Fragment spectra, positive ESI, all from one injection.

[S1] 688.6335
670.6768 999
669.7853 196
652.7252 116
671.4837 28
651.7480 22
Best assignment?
Composition C41H84NO6+; not identified further. The selected precursor is its M+2 isotope peak. RT 23.6 min.

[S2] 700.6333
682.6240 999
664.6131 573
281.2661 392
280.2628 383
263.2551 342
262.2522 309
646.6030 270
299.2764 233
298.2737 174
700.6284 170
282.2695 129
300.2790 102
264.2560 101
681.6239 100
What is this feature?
Ion formula probably C42H84NO6+. The selected precursor is its M+2 isotope peak. RT 23.6 min.

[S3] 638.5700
620.5953 999
323.3299 517 C22H43O+
638.5734 493 C39H76NO5+ precursor
311.2933 478 C20H39O2+
283.2624 471 C18H35O2+
267.2675 401 C18H35O+
280.2627 174 C18H34NO+
298.2737 155 C18H36NO2+
602.5870 141
262.2519 120 C18H32N+
282.2791 107 C18H36NO+
316.2831 92 C18H38NO3+
339.2884 78 C21H39O3+
314.3054 71 C19H40NO2+
What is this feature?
Ion formula probably C39H76NO5+. RT 23.6 min.

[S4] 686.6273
282.2784 999 C18H36NO+
668.6169 631 C41H82NO5+ (H2O lost)
650.6066 499 C41H80NO4+ (2 H2O lost)
264.2678 436 C18H34N+
300.2888 369 C18H38NO2+
632.5956 256 C41H78NO3+ (3 H2O lost)
265.2518 212 C18H33O+
252.2680 149 C17H34N+
268.2628 83 C17H34NO+
95.0850 60 C7H11+
340.2833 57 C20H38NO3+
318.2992 56 C18H40NO3+
109.1007 50 C8H13+
614.5853 48 C41H76NO2+ (H8O4 lost)
Which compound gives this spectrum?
A weak lead: Cer 41:0;O5, C41H83NO6, [M+H]+. RT 23.7 min.

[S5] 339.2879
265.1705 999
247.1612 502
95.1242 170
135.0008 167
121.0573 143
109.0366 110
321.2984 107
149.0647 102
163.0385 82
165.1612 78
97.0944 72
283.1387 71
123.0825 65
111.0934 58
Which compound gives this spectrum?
Composition C21H39O3+; not identified further. A better scan would help confirm this. Much of the strong signal is not assigned to this ion. RT 23.7 min.

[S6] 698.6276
280.2627 999 C18H34NO+
680.6167 979 C42H82NO5+ (H2O lost)
262.2523 964 C18H32N+
662.6064 683 C42H80NO4+ (2 H2O lost)
298.2734 497 C18H36NO2+
644.5956 349 C42H78NO3+ (3 H2O lost)
263.2364 259 C18H31O+
245.2258 192 C18H29+
95.0850 130 C7H11+
250.2524 117 C17H32N+
316.2837 106 C18H38NO3+
338.2685 105 C20H36NO3+
109.1007 100 C8H13+
364.3570 90 C24H46NO+
What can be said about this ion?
Likely formula C42H83NO6 ([M+H]+, ion C42H84NO6+). Class: Sphingolipids. RT 23.7 min.

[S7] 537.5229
97.1005 999 C7H13+
111.1163 614 C8H15+
95.0849 339 C7H11+
109.1009 281 C8H13+
123.1164 145 C9H15+
93.0542 133 C3H9O3+
125.1320 112 C9H17+
121.1006 111 C9H13+
137.1318 99 C10H17+
93.0688 59 C7H9+
149.1322 56 C11H17+
107.0847 55 C8H11+
271.2842 51
139.1468 44 C10H19+
What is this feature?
Likely formula C35H68O3 ([M+H]+, ion C35H69O3+). RT 23.7 min.

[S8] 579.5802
310.3098 999 C20H40NO+
296.2939 972 C19H38NO+
313.3204 449 C19H41N2O+
327.3361 439 C20H43N2O+
309.3256 295 C20H41N2+
295.3102 276 C19H39N2+
579.5866 93 C37H75N2O2+ precursor
324.3256 58 C21H42NO+
282.2785 52 C18H36NO+
299.3053 25
341.3520 24
95.0850 23
109.1008 21
Identity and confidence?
Likely N-[2-(heptadecanoylamino)ethyl]octadecanamide, CCCCCCCCCCCCCCCCCC(=O)NCCNC(=O)CCCCCCCCCCCCCCCC or a close isomer (C37H74N2O2, [M+H]+). Class: Fatty Acyls. RT 23.8 min.
Ranked candidates for C37H74N2O2 [M+H]+: N-[2-(heptadecanoylamino)ethyl]octadecanamide, CCCCCCCCCCCCCCCCCC(=O)NCCNC(=O)CCCCCCCCCCCCCCCC (0.74); none of these (0.26)

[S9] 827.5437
549.2481 999 C33H33N4O4+
548.2406 227 C33H32N4O4+•
827.5441 105 C53H71N4O4+ precursor
521.2539 76 C32H33N4O3+
184.0730 67
799.5504 61 C52H71N4O3+ (CO lost)
549.4124 21
Which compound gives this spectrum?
Ion formula probably C53H71N4O4+. RT 23.8 min.
Ranked candidates for C53H70N4O4 [M+H]+: C=Cc1c(C)c2cc3nc(c4c5[nH]c(cc6nc(cc1[nH]2)C(C=O)=C6CC)c(C)c5C(=O)C4)C(CCC(=O)OCC=C(C)CCCC(C)CCCC(C)CCCC(C)C)C3C (in silico) (0.11); C=Cc1c(C)c2cc3nc(c4c5[nH]c(cc6nc(cc1[nH]2)C(C=O)=C6CC)c(C)c5C(=O)C4)C(CCC(=O)OCC=C(C)CC(C)CC(C)CCCC(C)CCCCC)C3C (0.06); C=Cc1c(C)c2cc3nc(c4c5[nH]c(cc6nc(cc1[nH]2)C(C)=C6CC)c(C)c5C(=O)C4=O)C(CCC(=O)OCC=C(C)CCCC(C)CCCC(C)CCCC(C)C)C3C (in silico) (0.04); none of these (0.79)

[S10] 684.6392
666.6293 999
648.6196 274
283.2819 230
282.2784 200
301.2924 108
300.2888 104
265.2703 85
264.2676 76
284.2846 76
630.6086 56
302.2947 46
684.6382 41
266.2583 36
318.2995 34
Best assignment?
Composition C42H84NO5+; not identified further. The selected precursor is its M+2 isotope peak. RT 23.8 min.

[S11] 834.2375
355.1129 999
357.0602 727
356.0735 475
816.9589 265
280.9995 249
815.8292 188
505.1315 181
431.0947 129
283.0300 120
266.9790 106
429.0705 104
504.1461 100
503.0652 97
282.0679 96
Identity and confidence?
Likely siloxane background ion. A better scan would help confirm this. RT 23.8 min.

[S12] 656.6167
282.2785 999 C18H36NO+
638.6065 787 C40H80NO4+ (H2O lost)
300.2890 468 C18H38NO2+
264.2679 429 C18H34N+
620.5963 325 C40H78NO3+ (2 H2O lost)
265.2521 185 C18H33O+
252.2682 100 C17H34N+
356.3513 87 C22H46NO2+
639.6104 73
318.2994 69 C18H40NO3+
602.5862 52 C40H76NO2+ (3 H2O lost)
283.2815 37
270.2784 34
621.5998 28
What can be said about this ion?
A weak lead: Cer 40:0;O4, C40H81NO5, [M+H]+. RT 23.8 min.

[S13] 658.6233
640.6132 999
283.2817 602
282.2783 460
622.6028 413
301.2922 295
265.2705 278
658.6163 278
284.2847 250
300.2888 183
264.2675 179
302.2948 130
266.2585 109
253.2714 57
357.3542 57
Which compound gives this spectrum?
Composition C40H82NO5+; not identified further. The selected precursor is its M+2 isotope peak. RT 23.8 min.

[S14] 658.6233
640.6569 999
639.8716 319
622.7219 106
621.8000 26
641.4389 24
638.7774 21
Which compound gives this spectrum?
Composition C40H82NO5+; not identified further. The selected precursor is its M+2 isotope peak. RT 23.9 min.

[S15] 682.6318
282.2784 999 C18H36NO+
664.6219 840 C42H82NO4+ (H2O lost)
300.2888 469 C18H38NO2+
264.2678 429 C18H34N+
646.6120 371 C42H80NO3+ (2 H2O lost)
265.2518 191 C18H33O+
252.2680 92 C17H34N+
424.3773 67 C26H50NO3+
628.6008 61 C42H78NO2+ (3 H2O lost)
318.2992 56 C18H40NO3+
95.0850 37
109.1008 32
270.2781 29
406.3667 26
Annotation?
A weak lead: Cer 42:1;O4, C42H83NO5, [M+H]+. RT 23.9 min.

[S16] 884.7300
259.2048 999 C18H27O+
171.1162 306 C13H15+
129.0696 231 C10H9+
149.0954 194 C10H13O+
241.1944 184 C18H25+
91.0537 172 C7H7+
157.1007 166 C12H13+
133.1006 164 C10H13+
135.0802 159 C9H11O+
95.0848 149 C7H11+
119.0849 142 C9H11+
105.0694 134 C8H9+
607.2541 126
161.0958 122 C11H13O+
Annotation?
Ion formula probably C55H98NO7+. RT 23.9 min.

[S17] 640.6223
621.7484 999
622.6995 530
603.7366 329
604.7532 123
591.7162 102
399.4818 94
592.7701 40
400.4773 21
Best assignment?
Likely inorganic or metal-containing ion. RT 23.9 min.

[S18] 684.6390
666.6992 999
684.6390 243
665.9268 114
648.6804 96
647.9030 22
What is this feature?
Composition C42H84NO5+; not identified further. The selected precursor is its M+2 isotope peak. RT 24.0 min.

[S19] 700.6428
282.2785 999 C18H36NO+
682.6326 495 C42H84NO5+ (H2O lost)
264.2680 435 C18H34N+
300.2890 381 C18H38NO2+
664.6228 380 C42H82NO4+ (2 H2O lost)
265.2523 213 C18H33O+
646.6125 208 C42H80NO3+ (3 H2O lost)
252.2682 161 C17H34N+
683.6360 93
283.2818 76
665.6254 72
340.2840 63 C20H38NO3+
318.2993 59 C18H40NO3+
95.0851 57 C7H11+
Identity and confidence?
Likely formula C42H85NO6 ([M+H]+, ion C42H86NO6+). Class: Sphingolipids. RT 24.0 min.

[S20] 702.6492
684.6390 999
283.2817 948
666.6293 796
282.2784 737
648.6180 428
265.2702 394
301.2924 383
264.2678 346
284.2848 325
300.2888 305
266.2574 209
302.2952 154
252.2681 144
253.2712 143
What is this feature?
Composition C42H86NO6+; not identified further. The selected precursor is its M+2 isotope peak. RT 24.1 min.

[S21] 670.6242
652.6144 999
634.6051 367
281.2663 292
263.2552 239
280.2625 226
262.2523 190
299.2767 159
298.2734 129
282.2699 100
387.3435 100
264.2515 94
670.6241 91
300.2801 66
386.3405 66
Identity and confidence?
Mass differences fit H2O to 652.6144, 2 H2O to 634.6051. Tentative formulas, best first: C41H85NO3P+ (55% of fragment height). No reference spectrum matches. RT 24.1 min.

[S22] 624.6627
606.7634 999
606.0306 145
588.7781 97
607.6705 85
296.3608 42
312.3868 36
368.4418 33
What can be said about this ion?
Likely inorganic or metal-containing ion. A better scan would help confirm this. RT 24.1 min.

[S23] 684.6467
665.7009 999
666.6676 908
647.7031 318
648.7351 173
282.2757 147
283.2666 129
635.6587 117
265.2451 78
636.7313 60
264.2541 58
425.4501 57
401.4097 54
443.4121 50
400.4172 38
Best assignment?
Ion formula probably C42H86NO5+. Much of the strong signal is not assigned to this ion. RT 24.1 min.

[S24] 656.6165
282.2784 999 C18H36NO+
638.6064 552 C40H80NO4+ (H2O lost)
300.2889 446 C18H38NO2+
264.2679 421 C18H34N+
620.5963 281 C40H78NO3+ (2 H2O lost)
265.2519 181 C18H33O+
252.2681 106 C17H34N+
356.3513 74 C22H46NO2+
318.2993 58 C18H40NO3+
602.5859 41 C40H76NO2+ (3 H2O lost)
270.2786 36
121.1008 25
338.3415 20
What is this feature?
A weak lead: Cer 40:0;O4, C40H81NO5, [M+H]+. RT 24.2 min.

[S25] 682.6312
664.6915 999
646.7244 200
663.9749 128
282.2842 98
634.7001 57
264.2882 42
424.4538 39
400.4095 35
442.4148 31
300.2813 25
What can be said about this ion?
Likely inorganic or metal-containing ion. RT 24.2 min.

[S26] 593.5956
310.3096 999 C20H40NO+
327.3361 502 C20H43N2O+
309.3260 292 C20H41N2+
311.3131 170
328.3395 86
593.6018 25 C38H77N2O2+ precursor
Best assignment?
Likely CCCCCCCCCCCCCCCCCC(=O)NCCNC(=O)CCCCCCCCCCCCCCCCC or a close isomer (C38H76N2O2, [M+H]+). Class: Fatty Acyls. RT 24.2 min.
Ranked candidates for C38H76N2O2 [M+H]+: CCCCCCCCCCCCCCCCCC(=O)NCCNC(=O)CCCCCCCCCCCCCCCCC (0.75); none of these (0.25)

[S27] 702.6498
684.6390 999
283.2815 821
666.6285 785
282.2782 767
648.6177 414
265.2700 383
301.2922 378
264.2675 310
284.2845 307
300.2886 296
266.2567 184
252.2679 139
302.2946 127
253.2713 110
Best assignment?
Ion formula probably C42H86NO6+. The selected precursor is its M+2 isotope peak. RT 24.2 min.

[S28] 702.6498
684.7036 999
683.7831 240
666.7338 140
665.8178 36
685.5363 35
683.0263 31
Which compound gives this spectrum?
Composition C42H86NO6+; not identified further. The selected precursor is its M+2 isotope peak. RT 24.2 min.

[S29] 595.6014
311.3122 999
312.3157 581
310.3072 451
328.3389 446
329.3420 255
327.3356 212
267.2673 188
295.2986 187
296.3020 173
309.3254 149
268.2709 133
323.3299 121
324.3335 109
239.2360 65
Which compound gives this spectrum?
Ion formula probably C38H77N2O2+. The selected precursor is its M+2 isotope peak. RT 24.3 min.

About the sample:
Source given for the study: soil microbial community
MS platform: LTQ Orbitrap Velos Pro
Time: 30 min after wet-up
Treatment: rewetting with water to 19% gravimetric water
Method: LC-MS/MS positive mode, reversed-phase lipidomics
Material: arid grassland soil
Study: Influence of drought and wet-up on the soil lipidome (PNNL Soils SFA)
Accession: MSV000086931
